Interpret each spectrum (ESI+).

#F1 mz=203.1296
120.0562 22 C6H6N3+ (C5H9N lost)
122.0718 19 C6H8N3+ (C5H7N lost)
134.0717 21 C7H8N3+ (C4H7N lost)
136.0873 23 C7H10N3+ (C4H5N lost)
160.0872 18 C9H10N3+ (C2H5N lost)
161.0826 100 C8H9N4+ (C3H6 lost)
162.0900 30 C8H10N4+•
162.1032 28 C9H12N3+ (C2H3N lost)
163.0983 37 C8H11N4+ (C3H4 lost)
164.1060 15 C8H12N4+•
175.0983 33 C9H11N4+ (C2H4 lost)
177.1138 15
187.0984 22 C10H11N4+ (CH4 lost)
203.1297 56 C11H15N4+ precursor
Interpretation: Best ion formula, uncertain: C11H15N4+. This spectrum alone may not be enough to confirm it. Estimated probability 0.75. Observed at 618 s.

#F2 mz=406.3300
360.3244 100 C22H43NNaO+ (CH2O2 lost)
361.3273 21
406.3307 20 C23H45NNaO3+ precursor
Interpretation: Best ion formula, uncertain: C23H45NNaO3+. A better scan would help confirm this. Estimated probability 0.90. Observed at 608 s.
Ranked candidates for C23H45NO3 [M+Na]+: Serinolamide A, CCCCCCCCCCCCCC=CCCC(=O)N(C)C(CO)COC, p=0.21 | 11-(dodecanoylamino)undecanoic acid, CCCCCCCCCCCC(=O)NCCCCCCCCCCC(=O)O, p=0.03 | other, p=0.76

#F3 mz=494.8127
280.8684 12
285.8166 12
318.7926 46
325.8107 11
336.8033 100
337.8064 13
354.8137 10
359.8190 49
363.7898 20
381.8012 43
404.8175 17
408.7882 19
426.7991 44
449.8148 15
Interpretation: Likely inorganic or metal-containing ion. Estimated probability 0.80. Observed at 615 s.

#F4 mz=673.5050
81.0705 3
95.0862 3
99.0810 5 C6H11O+
105.0703 4 C8H9+
109.0653 6 C7H9O+
165.1279 41 C11H17O+
166.1311 4
235.1697 13 C15H23O2+
291.2324 100 C19H31O2+
292.2357 14
309.2423 4
321.2429 3
347.2589 6 C22H35O3+
365.2686 5
Interpretation: Tentatively CCCCCc1cc(C)c(CCCCCCCCC(=O)OCC(CO)OC(=O)CCCCCCCCc2oc(CCCCC)cc2C)o1 or a related isomer (C41H68O7, [M+H]+). Likely class: Fatty Acyls. Estimated probability 0.52. Observed at 614 s.
Ranked candidates for C41H68O7 [M+H]+: CCCCCc1cc(C)c(CCCCCCCCC(=O)OCC(CO)OC(=O)CCCCCCCCc2oc(CCCCC)cc2C)o1, p=0.41 | CCCCCc1cc(C)c(CCCCCCCCC(=O)OCC(CO)OC(=O)CCCCCCCCCCc2oc(CCC)cc2C)o1, p=0.04 | other, p=0.55

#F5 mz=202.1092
119.0609 8 C7H7N2+ (C3H5N3 lost)
120.0561 14 C6H6N3+ (C4H6N2 lost)
134.0716 16 C7H8N3+ (C3H4N2 lost)
135.0668 9 C6H7N4+ (C4H5N lost)
160.0871 19 C9H10N3+ (CH2N2 lost)
161.0826 75 C8H9N4+ (C2H3N lost)
162.0779 9 C7H8N5+ (C3H4 lost)
162.0901 26 C8H10N4+•
162.1032 8 C9H12N3+ (CN2 lost)
174.1026 7
175.0982 26 C9H11N4+ (HCN lost)
179.0932 10
185.0825 7 C10H9N4+ (NH3 lost)
202.1093 100 C10H12N5+ precursor
Interpretation: Ion formula C10H12N5+; adduct and structure open. A better scan would help confirm this. Estimated probability 0.97. Observed at 615 s.

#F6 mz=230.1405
110.0718 17 C5H8N3+ (C7H8N2 lost)
122.0718 18 C6H8N3+ (C6H8N2 lost)
147.0667 21 C7H7N4+ (C5H9N lost)
148.0868 30 C8H10N3+ (C4H6N2 lost)
149.0825 26 C7H9N4+ (C5H7N lost)
161.0824 21 C8H9N4+ (C4H7N lost)
163.0980 16 C8H11N4+ (C4H5N lost)
187.0981 29 C10H11N4+ (C2H5N lost)
188.0934 40 C9H10N5+ (C3H6 lost)
189.1147 32 C10H13N4+ (C2H3N lost)
190.1085 18
191.1168 18 C9H13N5+•
202.1092 21 C10H12N5+ (C2H4 lost)
230.1406 100 C12H16N5+ precursor
Interpretation: Best ion formula, uncertain: C12H16N5+. A better scan would help confirm this. Estimated probability 0.75. Observed at 609 s.

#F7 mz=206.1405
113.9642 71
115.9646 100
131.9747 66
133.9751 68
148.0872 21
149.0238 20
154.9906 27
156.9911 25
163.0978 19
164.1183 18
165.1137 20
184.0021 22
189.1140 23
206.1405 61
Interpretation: Best ion formula, uncertain: C10H16N5+. This spectrum alone may not be enough to confirm it. Some main peaks are unassigned, so the spectrum may be mixed. Observed at 615 s.

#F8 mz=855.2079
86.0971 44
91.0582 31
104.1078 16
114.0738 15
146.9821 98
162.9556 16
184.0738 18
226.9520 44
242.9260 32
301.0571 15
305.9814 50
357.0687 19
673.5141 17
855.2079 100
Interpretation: Fragments with one fitting formula: 104.1078 C5H14NO+, 86.0971 C5H12N+. Observed at 609 s.

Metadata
Organism: Mus musculus
Acquired on: Q Exactive Plus
Study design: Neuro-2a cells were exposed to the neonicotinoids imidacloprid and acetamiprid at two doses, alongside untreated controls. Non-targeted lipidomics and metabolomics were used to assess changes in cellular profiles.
Material: cells
Treatment: acetamiprid
Strain: Neuro-2a
Title: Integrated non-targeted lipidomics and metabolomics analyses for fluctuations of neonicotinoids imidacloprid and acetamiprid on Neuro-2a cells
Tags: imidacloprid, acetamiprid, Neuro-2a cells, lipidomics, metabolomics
